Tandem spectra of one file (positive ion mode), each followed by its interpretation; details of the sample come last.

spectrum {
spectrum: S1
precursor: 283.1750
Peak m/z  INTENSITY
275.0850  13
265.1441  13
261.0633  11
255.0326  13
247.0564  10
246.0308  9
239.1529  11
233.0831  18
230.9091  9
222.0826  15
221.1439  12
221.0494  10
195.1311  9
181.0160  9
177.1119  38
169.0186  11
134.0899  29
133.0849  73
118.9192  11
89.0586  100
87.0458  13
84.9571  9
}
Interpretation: Tentatively Hexaethylene glycol, OCCOCCOCCOCCOCCOCCO (C12H26O7, [M+H]+). Class: Organooxygen compounds. Observed at 1.4 min.
Chance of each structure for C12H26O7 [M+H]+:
Hexaethylene glycol, OCCOCCOCCOCCOCCOCCO 56%
other 44%

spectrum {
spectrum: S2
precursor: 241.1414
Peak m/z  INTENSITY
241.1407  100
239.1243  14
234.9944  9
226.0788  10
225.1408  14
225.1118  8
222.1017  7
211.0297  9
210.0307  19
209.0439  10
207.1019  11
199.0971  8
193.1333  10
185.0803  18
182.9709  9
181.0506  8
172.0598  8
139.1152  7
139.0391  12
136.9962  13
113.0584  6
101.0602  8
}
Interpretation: Ion formula probably C11H22NaO4+. This scan alone may not settle the call. Observed at 1.9 min.

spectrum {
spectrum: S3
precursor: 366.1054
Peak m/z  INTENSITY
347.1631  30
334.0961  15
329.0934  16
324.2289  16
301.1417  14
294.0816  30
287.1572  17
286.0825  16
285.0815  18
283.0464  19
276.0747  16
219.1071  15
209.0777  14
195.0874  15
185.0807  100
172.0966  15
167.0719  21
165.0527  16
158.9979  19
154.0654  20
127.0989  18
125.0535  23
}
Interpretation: By mass alone: 172.0966 C8H14NO3+. Formula: undetermined. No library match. Observed at 1.8 min.

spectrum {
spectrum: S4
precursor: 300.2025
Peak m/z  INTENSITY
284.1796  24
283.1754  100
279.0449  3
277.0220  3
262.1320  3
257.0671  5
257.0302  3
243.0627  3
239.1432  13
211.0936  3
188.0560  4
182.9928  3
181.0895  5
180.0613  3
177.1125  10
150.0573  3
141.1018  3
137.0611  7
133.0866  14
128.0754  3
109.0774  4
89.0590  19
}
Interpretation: Mass differences fit NH3 to 283.1754. Ion formula probably C12H30NO7+. This scan alone may not settle the call. Observed at 1.4 min.

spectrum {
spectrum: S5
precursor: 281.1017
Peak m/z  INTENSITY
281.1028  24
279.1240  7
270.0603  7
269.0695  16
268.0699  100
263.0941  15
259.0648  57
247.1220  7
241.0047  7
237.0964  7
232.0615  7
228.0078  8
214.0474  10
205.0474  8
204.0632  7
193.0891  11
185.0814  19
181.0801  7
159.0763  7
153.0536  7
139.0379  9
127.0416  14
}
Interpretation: Ion formula probably C14H17O6+. This scan alone may not settle the call. Much of the strong signal is not assigned to this ion. Observed at 1.9 min.

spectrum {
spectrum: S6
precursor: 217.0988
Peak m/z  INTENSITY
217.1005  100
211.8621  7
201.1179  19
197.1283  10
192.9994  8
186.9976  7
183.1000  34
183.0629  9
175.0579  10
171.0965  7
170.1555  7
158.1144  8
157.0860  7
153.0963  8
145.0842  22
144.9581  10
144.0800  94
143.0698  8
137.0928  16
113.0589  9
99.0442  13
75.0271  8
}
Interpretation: By mass alone: 99.0442 C5H7O2+. Formula: undetermined. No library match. Observed at 1.5 min.

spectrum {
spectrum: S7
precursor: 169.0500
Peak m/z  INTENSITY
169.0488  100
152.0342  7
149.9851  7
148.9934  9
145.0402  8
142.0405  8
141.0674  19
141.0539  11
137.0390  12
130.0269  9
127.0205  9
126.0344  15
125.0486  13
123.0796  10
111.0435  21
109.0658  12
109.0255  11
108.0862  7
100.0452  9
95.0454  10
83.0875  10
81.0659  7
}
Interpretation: Mass differences fit CO to 141.0539. Ion formula probably C8H9O4+. This scan alone may not settle the call. Observed at 1.3 min.

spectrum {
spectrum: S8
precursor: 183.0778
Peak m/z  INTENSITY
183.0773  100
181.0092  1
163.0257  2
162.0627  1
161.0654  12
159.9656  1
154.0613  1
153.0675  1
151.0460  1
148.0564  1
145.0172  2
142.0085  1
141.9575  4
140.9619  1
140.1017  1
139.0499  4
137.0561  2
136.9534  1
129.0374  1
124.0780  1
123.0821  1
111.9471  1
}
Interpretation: Ion formula probably C6H16O4P+. This scan alone may not settle the call. Observed at 2.1 min.

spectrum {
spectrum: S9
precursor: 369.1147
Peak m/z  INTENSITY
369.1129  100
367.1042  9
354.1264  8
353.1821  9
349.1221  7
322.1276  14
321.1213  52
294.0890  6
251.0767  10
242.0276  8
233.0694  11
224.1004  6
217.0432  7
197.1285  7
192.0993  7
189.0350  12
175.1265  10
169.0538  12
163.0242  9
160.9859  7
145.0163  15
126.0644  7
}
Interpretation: Ion formula probably C15H22NaO9+. This scan alone may not settle the call. Observed at 1.6 min.

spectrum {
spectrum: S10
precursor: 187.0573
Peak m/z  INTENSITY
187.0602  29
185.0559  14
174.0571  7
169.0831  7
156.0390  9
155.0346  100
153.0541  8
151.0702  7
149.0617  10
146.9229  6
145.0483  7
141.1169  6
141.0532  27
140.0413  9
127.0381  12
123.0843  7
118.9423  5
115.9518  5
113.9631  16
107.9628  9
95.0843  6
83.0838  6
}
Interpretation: Ion formula probably C6H12NaO5+. This ion alone may not settle the call. Much of the strong signal is not assigned to this ion. Observed at 1.5 min.

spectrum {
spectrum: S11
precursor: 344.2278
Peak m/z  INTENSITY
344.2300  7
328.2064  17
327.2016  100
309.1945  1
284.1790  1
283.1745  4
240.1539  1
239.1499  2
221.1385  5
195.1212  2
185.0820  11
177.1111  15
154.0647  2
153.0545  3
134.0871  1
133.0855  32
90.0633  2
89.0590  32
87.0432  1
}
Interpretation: Composition C14H34NO8+; not identified further. Observed at 2.0 min.

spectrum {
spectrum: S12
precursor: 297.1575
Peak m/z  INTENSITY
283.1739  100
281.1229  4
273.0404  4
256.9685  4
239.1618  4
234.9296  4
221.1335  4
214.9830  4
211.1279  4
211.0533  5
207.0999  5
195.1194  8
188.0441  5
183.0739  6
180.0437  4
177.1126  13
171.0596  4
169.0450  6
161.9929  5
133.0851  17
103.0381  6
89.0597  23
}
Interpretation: By mass alone: 133.0851 C6H13O3+, 103.0381 C4H7O3+, 89.0597 C4H9O2+. Possible markers: 133.0851 (polyethylene glycol unit), 89.0597 (polyethylene glycol unit). Formula: undetermined. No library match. Observed at 1.7 min.

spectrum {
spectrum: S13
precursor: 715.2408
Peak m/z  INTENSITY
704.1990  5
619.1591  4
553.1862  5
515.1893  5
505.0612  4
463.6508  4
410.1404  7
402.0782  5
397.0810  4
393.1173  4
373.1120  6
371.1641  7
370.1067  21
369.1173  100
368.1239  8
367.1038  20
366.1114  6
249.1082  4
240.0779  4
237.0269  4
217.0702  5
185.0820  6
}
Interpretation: Ion formula probably C32H43O18+. This scan alone may not settle the call. Observed at 1.8 min.

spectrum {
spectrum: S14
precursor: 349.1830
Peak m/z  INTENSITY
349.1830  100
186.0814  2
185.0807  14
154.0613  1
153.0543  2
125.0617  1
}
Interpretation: Tentatively heptaethylene glycol, OCCOCCOCCOCCOCCOCCOCCO (C14H30O8, [M+Na]+). Class: Organooxygen compounds. This ion alone may not settle the call. Observed at 2.0 min.

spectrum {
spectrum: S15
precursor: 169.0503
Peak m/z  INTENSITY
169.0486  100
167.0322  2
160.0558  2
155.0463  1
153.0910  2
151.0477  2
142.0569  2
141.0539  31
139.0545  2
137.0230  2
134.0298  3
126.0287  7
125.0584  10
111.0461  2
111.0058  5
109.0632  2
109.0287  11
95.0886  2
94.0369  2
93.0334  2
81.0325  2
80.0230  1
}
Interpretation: Mass differences fit CO to 141.0539, C2H4O2 to 109.0287. Likely formula C8H8O4 ([M+H]+, ion C8H9O4+). This scan alone may not settle the call. Observed at 1.6 min.
Chance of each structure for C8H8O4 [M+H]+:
2,6-Dimethoxyquinone, COC1=CC(=O)C=C(OC)C1=O 22%
(5-hydroxy-2-methoxyphenyl) formate, COc1ccc(O)cc1OC=O 3%
other 75%

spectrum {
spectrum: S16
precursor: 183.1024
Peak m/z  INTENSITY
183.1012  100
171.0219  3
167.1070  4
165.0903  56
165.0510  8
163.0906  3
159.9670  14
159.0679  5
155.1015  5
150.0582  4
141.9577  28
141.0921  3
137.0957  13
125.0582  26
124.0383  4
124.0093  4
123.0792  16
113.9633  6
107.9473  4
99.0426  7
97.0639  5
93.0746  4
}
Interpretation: Mass differences fit H2O to 165.0903, CH2O2 to 137.0957. Likely formula C10H14O3 ([M+H]+, ion C10H15O3+). This scan alone may not settle the call. Observed at 1.3 min.

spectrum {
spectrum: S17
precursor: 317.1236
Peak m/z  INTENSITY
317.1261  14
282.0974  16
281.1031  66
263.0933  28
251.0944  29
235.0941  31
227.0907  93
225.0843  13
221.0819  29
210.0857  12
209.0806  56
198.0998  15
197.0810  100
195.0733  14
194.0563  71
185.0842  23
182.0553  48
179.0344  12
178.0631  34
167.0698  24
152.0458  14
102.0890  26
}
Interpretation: Composition C14H21O8+; not identified further. This scan alone may not settle the call. Observed at 1.9 min.

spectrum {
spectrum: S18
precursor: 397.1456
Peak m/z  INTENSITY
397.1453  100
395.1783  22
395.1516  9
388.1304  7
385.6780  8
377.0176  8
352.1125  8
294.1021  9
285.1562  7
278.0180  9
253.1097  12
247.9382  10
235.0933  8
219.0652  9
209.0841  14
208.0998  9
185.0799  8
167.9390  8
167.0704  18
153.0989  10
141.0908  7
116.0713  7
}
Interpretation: Ion formula probably C17H26NaO9+. This scan alone may not settle the call. Observed at 2.0 min.

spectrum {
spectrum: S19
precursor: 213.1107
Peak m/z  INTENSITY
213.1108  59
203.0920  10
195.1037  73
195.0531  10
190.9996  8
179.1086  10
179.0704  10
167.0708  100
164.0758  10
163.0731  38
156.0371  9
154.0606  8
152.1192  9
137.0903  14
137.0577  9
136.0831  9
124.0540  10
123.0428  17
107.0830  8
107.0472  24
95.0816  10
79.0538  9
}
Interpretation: By mass alone: 154.0606 C6H8N3O2+, 79.0538 C6H7+. Formula: undetermined. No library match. Observed at 2.0 min.

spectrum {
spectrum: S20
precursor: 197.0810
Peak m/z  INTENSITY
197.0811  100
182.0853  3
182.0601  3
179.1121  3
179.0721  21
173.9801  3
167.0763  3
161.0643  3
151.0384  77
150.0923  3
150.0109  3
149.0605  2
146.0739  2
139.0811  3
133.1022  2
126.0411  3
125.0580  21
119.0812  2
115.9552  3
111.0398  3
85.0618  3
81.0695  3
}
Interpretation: Mass differences fit C2H6O to 151.0384. Likely formula C10H12O4 ([M+H]+, ion C10H13O4+). This scan alone may not settle the call. Observed at 1.9 min.
Chance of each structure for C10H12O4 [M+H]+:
beta-Hydroxypropiovanillone, COc1cc(C(=O)CCO)ccc1O 28%
Ethyl vanillate, CCOC(=O)c1ccc(O)c(OC)c1 4%
2,4'-dihydroxy-3'-methoxypropiophenone, COc1cc(C(=O)C(C)O)ccc1O 3%
other 65%

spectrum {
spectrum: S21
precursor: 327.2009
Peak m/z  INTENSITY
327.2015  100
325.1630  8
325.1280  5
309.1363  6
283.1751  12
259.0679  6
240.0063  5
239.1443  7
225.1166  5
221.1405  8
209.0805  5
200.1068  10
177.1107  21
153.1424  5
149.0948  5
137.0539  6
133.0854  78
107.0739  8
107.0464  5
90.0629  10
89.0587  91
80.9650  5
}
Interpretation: Tentatively heptaethylene glycol, OCCOCCOCCOCCOCCOCCOCCO (C14H30O8, [M+H]+). Class: Organooxygen compounds. This scan alone may not settle the call. Observed at 2.0 min.
Chance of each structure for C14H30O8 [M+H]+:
heptaethylene glycol, OCCOCCOCCOCCOCCOCCOCCO 54%
CCOC(O)COCCOCCOCCOCCOCCO 3%
other 43%

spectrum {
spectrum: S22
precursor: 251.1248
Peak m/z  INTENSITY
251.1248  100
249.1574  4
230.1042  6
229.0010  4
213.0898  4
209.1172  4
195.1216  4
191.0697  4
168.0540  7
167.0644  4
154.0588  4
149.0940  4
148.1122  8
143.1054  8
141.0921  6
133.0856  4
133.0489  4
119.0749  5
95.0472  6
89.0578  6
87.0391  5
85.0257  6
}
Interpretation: Ion formula probably C12H20NaO4+. This scan alone may not settle the call. Observed at 1.8 min.
